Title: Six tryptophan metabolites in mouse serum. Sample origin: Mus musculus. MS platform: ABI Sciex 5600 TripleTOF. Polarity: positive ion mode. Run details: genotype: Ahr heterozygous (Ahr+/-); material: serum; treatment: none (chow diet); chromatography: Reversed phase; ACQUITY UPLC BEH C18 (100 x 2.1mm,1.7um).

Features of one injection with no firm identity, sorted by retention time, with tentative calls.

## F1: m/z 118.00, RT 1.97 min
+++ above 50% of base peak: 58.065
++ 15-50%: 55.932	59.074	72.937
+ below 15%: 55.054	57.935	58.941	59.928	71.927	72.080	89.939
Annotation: Reads as inorganic or metal-containing ion. Confidence 0.80.

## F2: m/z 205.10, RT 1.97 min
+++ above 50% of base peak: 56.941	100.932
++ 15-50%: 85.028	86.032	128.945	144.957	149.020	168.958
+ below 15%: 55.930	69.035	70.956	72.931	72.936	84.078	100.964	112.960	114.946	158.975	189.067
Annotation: Reads as inorganic or metal-containing ion. A better scan would help confirm this. Confidence 0.78.

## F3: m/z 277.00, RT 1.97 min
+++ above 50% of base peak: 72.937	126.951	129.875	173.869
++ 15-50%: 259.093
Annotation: Reads as inorganic or metal-containing ion. A better scan would help confirm this. Confidence 0.78.

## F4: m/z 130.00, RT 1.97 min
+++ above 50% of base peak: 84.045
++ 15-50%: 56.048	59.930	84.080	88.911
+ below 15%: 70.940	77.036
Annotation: Reads as inorganic or metal-containing ion. A better scan would help confirm this. Confidence 0.78.

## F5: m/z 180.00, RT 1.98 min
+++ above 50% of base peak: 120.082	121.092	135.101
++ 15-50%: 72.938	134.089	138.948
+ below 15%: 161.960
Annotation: Reads as inorganic or metal-containing ion. A better scan would help confirm this. Confidence 0.78.

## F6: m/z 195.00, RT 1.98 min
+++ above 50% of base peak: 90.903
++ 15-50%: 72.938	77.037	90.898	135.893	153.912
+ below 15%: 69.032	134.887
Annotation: Reads as inorganic or metal-containing ion. A better scan would help confirm this. Confidence 0.78.

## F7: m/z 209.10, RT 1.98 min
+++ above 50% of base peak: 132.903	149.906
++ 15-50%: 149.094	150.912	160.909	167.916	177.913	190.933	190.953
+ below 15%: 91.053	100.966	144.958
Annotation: Reads as inorganic or metal-containing ion. Confidence 0.80.

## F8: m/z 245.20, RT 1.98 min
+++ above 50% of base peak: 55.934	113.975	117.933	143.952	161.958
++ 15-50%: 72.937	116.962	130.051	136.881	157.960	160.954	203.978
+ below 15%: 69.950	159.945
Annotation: Reads as inorganic or metal-containing ion. A better scan would help confirm this. Confidence 0.78.

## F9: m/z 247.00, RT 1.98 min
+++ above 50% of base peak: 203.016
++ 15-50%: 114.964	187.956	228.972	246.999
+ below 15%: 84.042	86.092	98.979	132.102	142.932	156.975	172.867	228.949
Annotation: Reads as inorganic or metal-containing ion. A better scan would help confirm this. Confidence 0.78.

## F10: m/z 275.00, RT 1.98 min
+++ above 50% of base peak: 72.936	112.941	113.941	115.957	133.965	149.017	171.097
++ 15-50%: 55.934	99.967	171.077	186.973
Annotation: Reads as inorganic or metal-containing ion. A better scan would help confirm this. Confidence 0.78. The spectrum may be mixed.

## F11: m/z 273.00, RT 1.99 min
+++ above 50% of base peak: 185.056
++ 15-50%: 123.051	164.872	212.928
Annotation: Reads as inorganic or metal-containing ion. A better scan would help confirm this. Confidence 0.78.

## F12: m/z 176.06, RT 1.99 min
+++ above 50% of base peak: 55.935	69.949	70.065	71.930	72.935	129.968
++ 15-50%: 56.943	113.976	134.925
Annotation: Reads as inorganic or metal-containing ion. Confidence 0.80.

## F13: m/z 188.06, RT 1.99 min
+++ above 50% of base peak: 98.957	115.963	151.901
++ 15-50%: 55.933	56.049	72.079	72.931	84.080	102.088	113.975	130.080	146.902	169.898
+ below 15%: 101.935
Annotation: Reads as inorganic or metal-containing ion. A better scan would help confirm this. Confidence 0.78.

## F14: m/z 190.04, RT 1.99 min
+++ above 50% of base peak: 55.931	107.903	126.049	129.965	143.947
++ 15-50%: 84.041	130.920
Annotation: Reads as inorganic or metal-containing ion. A better scan would help confirm this. Confidence 0.78.

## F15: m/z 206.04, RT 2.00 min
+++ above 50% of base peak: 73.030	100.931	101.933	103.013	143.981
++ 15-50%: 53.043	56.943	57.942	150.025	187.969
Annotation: Reads as inorganic or metal-containing ion. A better scan would help confirm this. Confidence 0.78.

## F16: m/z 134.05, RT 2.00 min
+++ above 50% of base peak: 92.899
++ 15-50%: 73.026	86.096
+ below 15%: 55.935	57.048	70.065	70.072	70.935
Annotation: Reads as inorganic or metal-containing ion. A better scan would help confirm this. Confidence 0.78.

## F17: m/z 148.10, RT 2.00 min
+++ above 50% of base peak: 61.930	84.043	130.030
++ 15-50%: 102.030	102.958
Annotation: Reads as inorganic or metal-containing ion. A better scan would help confirm this. Confidence 0.78.

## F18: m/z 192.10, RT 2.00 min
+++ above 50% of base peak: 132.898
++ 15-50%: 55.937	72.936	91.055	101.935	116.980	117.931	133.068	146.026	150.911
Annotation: Reads as inorganic or metal-containing ion. A better scan would help confirm this. Confidence 0.78.

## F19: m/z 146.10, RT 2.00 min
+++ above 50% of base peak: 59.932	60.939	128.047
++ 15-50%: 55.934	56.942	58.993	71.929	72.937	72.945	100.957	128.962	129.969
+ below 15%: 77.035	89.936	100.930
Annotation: Reads as inorganic or metal-containing ion. Confidence 0.80.
